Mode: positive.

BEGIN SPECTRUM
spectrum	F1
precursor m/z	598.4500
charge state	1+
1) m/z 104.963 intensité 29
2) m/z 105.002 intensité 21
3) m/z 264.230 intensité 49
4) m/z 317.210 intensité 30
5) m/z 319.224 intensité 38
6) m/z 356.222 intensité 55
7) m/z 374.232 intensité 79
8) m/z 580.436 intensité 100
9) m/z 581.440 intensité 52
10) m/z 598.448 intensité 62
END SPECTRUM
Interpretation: Ion formula probably C32H65NNaO5S+. This ion alone may not settle the call. RT 6.6 min.
Assigned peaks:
  598.448 = C32H65NNaO5S+ precursor
  580.436 = C32H63NNaO4S+ loss of H2O
  356.222 = C17H35NNaO3S+
  264.230 = C15H31NNaO+

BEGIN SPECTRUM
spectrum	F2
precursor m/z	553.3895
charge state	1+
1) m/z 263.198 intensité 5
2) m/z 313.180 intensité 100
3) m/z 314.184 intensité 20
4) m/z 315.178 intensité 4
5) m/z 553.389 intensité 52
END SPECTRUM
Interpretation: Likely formula C30H58O5S ([M+Na]+, ion C30H58NaO5S+). RT 6.6 min.
Assigned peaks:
  553.389 = C30H58NaO5S+ precursor
  313.180 = C15H30NaO3S+
  263.198 = C15H28NaO2+
Possible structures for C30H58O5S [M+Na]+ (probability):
  Didodecyl 3,3'-sulphinylbispropionate, CCCCCCCCCCCCOC(=O)CC[S+]([O-])CCC(=O)OCCCCCCCCCCCC: 0.37
  something else: 0.63

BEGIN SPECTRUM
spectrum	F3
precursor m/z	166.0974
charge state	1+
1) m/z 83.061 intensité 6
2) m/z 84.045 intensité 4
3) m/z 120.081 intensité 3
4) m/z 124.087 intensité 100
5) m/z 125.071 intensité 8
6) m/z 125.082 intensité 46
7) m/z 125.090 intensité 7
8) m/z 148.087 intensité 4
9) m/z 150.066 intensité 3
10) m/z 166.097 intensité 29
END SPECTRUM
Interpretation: Likely formula C8H11N3O ([M+H]+, ion C8H12N3O+). RT 6.6 min.
Assigned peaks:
  166.097 = C8H12N3O+ precursor
  148.087 = C8H10N3+ loss of H2O
  125.071 = C6H9N2O+ loss of C2H3N
  124.087 = C6H10N3+ loss of C2H2O
  83.061 = C4H7N2+ loss of C4H5NO
Possible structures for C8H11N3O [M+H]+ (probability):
  N-(2,5-dimethylpyrimidin-4-yl)acetamide, CC(=O)Nc1nc(C)ncc1C (in silico): 0.09
  CC(=O)Nc1cnc(C)nc1C (in silico): 0.04
  CC(=O)Nc1nc(C)cnc1C (in silico): 0.04
  something else: 0.83

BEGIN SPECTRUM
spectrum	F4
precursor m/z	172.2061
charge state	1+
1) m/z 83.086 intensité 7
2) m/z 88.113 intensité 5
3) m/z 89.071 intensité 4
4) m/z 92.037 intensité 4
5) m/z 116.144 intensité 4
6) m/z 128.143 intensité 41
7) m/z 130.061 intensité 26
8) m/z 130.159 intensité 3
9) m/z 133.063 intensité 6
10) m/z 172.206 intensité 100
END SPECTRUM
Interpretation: Ion formula probably C11H26N+. The call may need more than this one scan. RT 6.6 min.
Assigned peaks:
  172.206 = C11H26N+ precursor
  130.159 = C8H20N+ loss of C3H6
  128.143 = C8H18N+ loss of C3H8
  116.144 = C7H18N+ loss of C4H8
  88.113 = C5H14N+ loss of C6H12
  83.086 = C6H11+ loss of C5H15N

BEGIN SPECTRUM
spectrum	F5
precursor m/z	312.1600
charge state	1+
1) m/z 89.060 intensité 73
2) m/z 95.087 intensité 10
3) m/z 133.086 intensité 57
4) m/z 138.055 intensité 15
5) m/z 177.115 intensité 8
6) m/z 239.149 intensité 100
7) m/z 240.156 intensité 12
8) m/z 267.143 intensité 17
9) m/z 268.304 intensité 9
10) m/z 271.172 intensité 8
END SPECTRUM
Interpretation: Small ions: 138.055 C7H8NO2+, 89.060 C4H9O2+. Commonly read as 89.060 (polyethylene glycol unit), though other structures fit. RT 6.6 min.

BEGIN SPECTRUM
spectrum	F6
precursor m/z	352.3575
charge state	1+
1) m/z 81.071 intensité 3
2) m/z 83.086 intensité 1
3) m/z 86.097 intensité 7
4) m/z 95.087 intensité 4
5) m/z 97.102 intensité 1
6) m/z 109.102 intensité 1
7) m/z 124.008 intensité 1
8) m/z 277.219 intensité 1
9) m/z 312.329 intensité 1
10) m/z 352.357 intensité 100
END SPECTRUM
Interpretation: Ion formula probably C23H46NO+. A better scan would help confirm this. RT 6.6 min.

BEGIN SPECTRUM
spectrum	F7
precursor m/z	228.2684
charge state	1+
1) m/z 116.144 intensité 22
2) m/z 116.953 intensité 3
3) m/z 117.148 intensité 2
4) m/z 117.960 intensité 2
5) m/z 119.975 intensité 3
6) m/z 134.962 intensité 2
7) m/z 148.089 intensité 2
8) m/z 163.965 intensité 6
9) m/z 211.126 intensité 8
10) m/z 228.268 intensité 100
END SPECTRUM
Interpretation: Ion formula probably C15H34N+. A better scan would help confirm this. RT 6.6 min.
Assigned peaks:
  228.268 = C15H34N+ precursor
  116.144 = C7H18N+

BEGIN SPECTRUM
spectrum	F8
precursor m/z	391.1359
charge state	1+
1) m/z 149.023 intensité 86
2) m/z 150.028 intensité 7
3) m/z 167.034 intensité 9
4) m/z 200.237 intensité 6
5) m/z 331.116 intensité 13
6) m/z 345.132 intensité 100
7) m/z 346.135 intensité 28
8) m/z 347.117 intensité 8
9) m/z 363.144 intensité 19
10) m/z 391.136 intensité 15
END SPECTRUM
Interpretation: Neutral losses: CH2O2 to 345.132, C2H4O2 to 331.116. RT 6.6 min.

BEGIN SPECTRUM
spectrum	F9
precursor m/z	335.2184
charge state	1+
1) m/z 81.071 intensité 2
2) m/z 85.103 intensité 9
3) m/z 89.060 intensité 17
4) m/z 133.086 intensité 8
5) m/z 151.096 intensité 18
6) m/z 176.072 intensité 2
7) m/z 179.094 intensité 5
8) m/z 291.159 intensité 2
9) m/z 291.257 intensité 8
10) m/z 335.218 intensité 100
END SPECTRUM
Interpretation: Small ions: 89.060 C4H9O2+. Commonly read as 89.060 (polyethylene glycol unit), though other structures fit. RT 6.6 min.

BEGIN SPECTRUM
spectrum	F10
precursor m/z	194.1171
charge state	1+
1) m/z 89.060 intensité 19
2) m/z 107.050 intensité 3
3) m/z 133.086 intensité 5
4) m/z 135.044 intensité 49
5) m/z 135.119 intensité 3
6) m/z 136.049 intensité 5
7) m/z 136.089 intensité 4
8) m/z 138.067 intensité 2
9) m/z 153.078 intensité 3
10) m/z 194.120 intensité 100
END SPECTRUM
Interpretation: Neutral losses: C3H9N to 135.044. Small ions: 89.060 C4H9O2+. Commonly read as 89.060 (polyethylene glycol unit), though other structures fit. RT 6.6 min.

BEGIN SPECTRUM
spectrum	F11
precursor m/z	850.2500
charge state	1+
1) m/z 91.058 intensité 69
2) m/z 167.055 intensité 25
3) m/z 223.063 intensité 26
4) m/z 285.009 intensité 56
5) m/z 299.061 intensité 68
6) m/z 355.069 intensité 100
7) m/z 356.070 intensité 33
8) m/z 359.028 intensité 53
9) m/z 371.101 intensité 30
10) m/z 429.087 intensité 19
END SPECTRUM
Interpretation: Reads as siloxane background ion. RT 6.7 min.

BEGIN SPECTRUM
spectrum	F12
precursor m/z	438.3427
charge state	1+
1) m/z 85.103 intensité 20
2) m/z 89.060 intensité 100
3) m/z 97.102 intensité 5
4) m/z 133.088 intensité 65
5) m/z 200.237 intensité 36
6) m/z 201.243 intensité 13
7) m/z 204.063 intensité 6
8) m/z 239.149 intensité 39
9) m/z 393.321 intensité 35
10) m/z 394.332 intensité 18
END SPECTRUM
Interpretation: Ion formula probably C22H48NO7+. The call may need more than this one scan. RT 6.8 min.
Assigned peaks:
  393.321 = C21H45O6+ loss of CH3NO
  239.149 = C10H23O6+
  200.237 = C13H30N+
  89.060 = C4H9O2+

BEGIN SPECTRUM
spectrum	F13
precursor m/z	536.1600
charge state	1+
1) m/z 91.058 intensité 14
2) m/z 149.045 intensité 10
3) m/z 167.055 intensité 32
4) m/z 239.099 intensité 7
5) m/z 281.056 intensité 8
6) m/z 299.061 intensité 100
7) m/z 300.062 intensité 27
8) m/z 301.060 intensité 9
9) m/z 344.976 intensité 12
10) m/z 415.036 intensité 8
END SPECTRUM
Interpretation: Reads as siloxane background ion. RT 6.8 min.

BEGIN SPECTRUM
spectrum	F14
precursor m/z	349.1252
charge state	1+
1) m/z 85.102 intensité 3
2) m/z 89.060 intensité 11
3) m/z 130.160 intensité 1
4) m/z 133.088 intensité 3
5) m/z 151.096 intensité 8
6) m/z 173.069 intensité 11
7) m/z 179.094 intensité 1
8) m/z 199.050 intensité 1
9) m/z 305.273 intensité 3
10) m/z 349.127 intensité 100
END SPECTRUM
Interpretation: Small ions: 89.060 C4H9O2+. Commonly read as 89.060 (polyethylene glycol unit), though other structures fit. RT 6.8 min.

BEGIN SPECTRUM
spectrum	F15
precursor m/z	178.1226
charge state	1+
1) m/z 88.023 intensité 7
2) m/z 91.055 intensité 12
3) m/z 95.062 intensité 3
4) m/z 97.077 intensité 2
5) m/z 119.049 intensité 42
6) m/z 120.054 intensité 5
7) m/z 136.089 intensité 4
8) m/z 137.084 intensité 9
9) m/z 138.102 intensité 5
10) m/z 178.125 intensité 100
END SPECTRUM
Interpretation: Neutral losses: C3H9N to 119.049. Formula candidates: C11H16NO+ (52% of fragment height). The first would be C11H15NO as [M+H]+. Under C11H16NO+: peaks explained: 119.049 C8H7O+, 91.055 C7H7+. RT 6.9 min.

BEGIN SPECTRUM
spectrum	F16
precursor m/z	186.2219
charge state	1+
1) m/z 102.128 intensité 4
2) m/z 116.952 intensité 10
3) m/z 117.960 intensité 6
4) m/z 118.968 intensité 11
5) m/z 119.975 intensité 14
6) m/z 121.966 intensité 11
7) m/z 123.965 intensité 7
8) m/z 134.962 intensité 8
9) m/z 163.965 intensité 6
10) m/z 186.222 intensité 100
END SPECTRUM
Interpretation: Ion formula probably C12H28N+. Possibly formed in the source. RT 6.9 min.

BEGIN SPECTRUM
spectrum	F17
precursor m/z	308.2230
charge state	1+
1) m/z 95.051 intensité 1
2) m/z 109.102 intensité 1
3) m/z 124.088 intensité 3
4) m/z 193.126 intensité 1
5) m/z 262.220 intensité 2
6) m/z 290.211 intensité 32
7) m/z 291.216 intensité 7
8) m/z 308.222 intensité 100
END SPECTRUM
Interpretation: Ion formula C18H30NO3+; adduct and structure open. RT 6.9 min.

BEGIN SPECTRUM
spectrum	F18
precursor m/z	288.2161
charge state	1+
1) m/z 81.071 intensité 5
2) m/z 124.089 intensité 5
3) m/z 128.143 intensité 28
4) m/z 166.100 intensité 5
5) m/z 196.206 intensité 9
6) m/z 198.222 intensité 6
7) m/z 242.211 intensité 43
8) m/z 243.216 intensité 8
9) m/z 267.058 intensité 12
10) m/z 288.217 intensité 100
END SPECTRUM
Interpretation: Ion formula probably C15H30NO4+. RT 7.0 min.
Assigned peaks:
  288.217 = C15H30NO4+ precursor
  242.211 = C14H28NO2+ loss of CH2O2
  198.222 = C13H28N+ loss of C2H2O4
  196.206 = C13H26N+ loss of C2H4O4
  128.143 = C8H18N+

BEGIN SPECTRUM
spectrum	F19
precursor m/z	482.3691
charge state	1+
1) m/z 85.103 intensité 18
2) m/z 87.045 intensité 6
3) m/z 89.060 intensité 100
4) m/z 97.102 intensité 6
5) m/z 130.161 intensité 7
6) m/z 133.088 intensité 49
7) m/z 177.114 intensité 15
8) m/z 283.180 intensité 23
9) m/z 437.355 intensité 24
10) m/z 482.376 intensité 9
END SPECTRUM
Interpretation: Likely formula C24H48O8 ([M+NH4]+, ion C24H52NO8+). A better scan would help confirm this. RT 7.0 min.
Assigned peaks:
  177.114 = C11H15NO+•
  97.102 = C7H13+
  89.060 = C4H9O2+
  87.045 = C4H7O2+

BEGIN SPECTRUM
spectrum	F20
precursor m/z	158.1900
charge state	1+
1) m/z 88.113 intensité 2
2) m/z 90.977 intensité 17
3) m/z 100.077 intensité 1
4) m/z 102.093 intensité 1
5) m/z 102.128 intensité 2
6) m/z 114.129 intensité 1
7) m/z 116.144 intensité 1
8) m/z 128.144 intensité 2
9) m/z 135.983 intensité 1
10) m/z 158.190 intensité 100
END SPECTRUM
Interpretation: Ion formula probably C10H24N+. The call may need more than this one scan. RT 7.0 min.

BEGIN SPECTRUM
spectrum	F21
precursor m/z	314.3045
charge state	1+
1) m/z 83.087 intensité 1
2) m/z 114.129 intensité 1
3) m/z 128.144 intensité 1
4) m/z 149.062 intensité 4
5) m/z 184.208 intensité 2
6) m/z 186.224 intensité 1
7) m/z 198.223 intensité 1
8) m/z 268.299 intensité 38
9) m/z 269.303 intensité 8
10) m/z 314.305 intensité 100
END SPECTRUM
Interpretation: Neutral losses: CH2O2 to 268.299. Formula candidates: C19H40NO2+ (27% of fragment height). RT 7.0 min.

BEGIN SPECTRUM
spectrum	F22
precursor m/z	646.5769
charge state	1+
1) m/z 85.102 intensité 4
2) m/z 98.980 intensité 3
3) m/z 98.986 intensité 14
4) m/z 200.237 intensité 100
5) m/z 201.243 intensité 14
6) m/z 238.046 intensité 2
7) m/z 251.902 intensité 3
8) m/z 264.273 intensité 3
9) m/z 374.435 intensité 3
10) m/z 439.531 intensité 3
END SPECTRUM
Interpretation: Formula candidates: C41H76NO4+ (26% of fragment height). RT 7.2 min.

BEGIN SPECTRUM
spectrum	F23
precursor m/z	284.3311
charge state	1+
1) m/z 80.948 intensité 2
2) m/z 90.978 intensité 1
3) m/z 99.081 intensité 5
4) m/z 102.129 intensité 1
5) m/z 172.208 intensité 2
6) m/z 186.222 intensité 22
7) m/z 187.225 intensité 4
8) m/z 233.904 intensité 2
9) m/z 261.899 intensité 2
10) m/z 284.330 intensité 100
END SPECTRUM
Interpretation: Ion formula probably C19H42N+. A better scan would help confirm this. RT 7.2 min.
Assigned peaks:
  284.330 = C19H42N+ precursor
  186.222 = C12H28N+ loss of C7H14

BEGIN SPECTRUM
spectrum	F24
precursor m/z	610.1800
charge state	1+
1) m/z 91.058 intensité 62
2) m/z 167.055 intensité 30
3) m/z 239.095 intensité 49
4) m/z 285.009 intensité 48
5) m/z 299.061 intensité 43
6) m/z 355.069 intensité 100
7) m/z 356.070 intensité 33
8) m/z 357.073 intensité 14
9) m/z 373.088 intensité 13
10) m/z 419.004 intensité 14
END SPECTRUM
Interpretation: Reads as siloxane background ion. RT 7.3 min.

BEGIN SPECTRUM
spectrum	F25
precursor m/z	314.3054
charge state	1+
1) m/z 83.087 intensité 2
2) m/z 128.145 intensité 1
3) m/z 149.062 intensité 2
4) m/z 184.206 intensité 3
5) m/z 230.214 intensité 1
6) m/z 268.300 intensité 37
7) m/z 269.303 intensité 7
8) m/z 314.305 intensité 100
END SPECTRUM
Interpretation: Likely formula C19H39NO2 ([M+H]+, ion C19H40NO2+). A better scan would help confirm this. RT 7.6 min.
Assigned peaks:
  314.305 = C19H40NO2+ precursor
  268.300 = C18H38N+ loss of CH2O2
  184.206 = C12H26N+
Possible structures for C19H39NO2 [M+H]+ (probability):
  CCCCCCCCCCCCCNC(C(=O)O)C(C)CC: 0.19
  2-(heptadecylamino)acetic acid, CCCCCCCCCCCCCCCCCNCC(=O)O: 0.04
  3-methyl-2-(tetradecylamino)butanoic acid, CCCCCCCCCCCCCCNC(C(=O)O)C(C)C: 0.03
  something else: 0.74

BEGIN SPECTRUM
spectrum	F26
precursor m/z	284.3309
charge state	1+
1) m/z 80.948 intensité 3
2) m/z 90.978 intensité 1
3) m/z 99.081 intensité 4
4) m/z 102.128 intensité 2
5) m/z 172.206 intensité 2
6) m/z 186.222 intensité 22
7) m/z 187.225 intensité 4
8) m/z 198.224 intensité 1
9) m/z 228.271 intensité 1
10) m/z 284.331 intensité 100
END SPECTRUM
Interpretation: Ion formula probably C19H42N+. The call may need more than this one scan. RT 7.7 min.
Assigned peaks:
  284.331 = C19H42N+ precursor
  186.222 = C12H28N+ loss of C7H14
  172.206 = C11H26N+
  102.128 = C6H16N+

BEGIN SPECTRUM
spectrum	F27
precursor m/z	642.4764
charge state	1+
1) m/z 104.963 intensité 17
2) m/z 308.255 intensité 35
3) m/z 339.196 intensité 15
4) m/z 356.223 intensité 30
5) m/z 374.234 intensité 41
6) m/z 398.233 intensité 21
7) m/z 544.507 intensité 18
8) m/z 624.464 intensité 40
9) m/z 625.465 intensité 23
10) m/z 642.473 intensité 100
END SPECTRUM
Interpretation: [M+Na]+ of C34H69NO6S; a weak lead is Sulfobacin A, CC(C)CCCCCCCCCCCC(O)CC(=O)NC(CS(=O)(=O)O)C(O)CCCCCCCCCCCC(C)C or something close to it. RT 7.7 min.
Assigned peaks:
  642.473 = C34H69NNaO6S+ precursor
  624.464 = C34H67NNaO5S+ loss of H2O
  544.507 = C34H67NNaO2+ loss of H2O4S
  398.233 = C19H37NNaO4S+
  374.234 = C17H37NNaO4S+
  356.223 = C17H35NNaO3S+
  308.255 = C17H35NNaO2+
Possible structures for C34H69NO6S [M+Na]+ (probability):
  Sulfobacin A, CC(C)CCCCCCCCCCCC(O)CC(=O)NC(CS(=O)(=O)O)C(O)CCCCCCCCCCCC(C)C: 0.50
  something else: 0.50

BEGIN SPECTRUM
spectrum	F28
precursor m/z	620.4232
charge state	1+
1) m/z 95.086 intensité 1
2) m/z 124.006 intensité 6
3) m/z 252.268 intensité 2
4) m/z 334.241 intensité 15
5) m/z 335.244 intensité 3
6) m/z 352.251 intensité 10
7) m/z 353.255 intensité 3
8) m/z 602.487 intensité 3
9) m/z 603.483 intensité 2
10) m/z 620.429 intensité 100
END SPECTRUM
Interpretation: Small ions: 95.086 C7H11+. RT 7.7 min.

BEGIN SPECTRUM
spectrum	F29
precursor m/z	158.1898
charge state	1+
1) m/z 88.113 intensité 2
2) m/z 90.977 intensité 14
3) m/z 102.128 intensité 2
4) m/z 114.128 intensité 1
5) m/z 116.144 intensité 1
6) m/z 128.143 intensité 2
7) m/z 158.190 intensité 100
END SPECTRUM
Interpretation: Ion formula probably C10H24N+. A better scan would help confirm this. RT 7.7 min.

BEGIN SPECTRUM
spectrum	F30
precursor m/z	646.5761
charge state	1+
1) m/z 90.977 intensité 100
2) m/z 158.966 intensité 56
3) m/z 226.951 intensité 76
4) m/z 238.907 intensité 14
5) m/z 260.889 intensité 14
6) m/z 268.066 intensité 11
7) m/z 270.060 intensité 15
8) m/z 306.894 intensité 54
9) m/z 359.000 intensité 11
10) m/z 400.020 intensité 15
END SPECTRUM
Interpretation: Reads as inorganic or metal-containing ion. RT 7.7 min.

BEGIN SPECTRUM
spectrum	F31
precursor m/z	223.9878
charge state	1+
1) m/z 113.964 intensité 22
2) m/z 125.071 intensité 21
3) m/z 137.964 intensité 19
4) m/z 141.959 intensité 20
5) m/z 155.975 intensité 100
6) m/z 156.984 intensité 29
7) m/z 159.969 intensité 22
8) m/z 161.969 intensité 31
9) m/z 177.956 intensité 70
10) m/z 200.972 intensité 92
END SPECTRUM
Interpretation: Reads as inorganic or metal-containing ion. RT 7.7 min.

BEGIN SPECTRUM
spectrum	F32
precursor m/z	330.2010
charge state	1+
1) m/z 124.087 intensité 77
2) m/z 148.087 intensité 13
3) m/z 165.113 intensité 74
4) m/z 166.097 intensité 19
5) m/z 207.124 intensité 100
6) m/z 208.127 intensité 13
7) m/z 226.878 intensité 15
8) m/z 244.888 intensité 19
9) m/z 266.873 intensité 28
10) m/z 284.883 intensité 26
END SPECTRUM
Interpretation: Small ions: 166.097 C8H12N3O+, 148.087 C8H10N3+, 124.087 C6H10N3+. RT 7.7 min.

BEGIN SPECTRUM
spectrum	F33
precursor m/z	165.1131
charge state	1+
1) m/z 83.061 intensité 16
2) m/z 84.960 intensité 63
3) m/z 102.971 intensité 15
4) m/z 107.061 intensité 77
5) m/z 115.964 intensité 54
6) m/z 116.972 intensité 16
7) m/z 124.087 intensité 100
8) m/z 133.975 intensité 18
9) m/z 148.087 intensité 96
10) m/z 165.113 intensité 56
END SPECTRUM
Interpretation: Ion formula probably C8H13N4+. RT 7.7 min.
Assigned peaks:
  165.113 = C8H13N4+ precursor
  148.087 = C8H10N3+ loss of NH3
  124.087 = C6H10N3+ loss of C2H3N
  107.061 = C6H7N2+ loss of C2H6N2
  83.061 = C4H7N2+ loss of C4H6N2

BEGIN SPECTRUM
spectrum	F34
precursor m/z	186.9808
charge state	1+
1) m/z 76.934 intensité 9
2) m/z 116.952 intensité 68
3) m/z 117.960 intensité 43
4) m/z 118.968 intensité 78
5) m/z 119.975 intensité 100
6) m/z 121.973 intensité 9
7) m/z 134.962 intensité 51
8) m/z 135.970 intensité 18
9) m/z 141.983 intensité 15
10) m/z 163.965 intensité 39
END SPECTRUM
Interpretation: Reads as inorganic or metal-containing ion. RT 7.8 min.

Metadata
Organism listed for the study: Homo sapiens
Mass spectrometer: Q Exactive
Preparation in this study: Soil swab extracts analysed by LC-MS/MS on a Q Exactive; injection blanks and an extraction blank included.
Sample metadata: treatment: corpse decomposition; setting: pine forest; health: post rupture; time: 14 days since placement; material: soil beneath corpse left hip
Project: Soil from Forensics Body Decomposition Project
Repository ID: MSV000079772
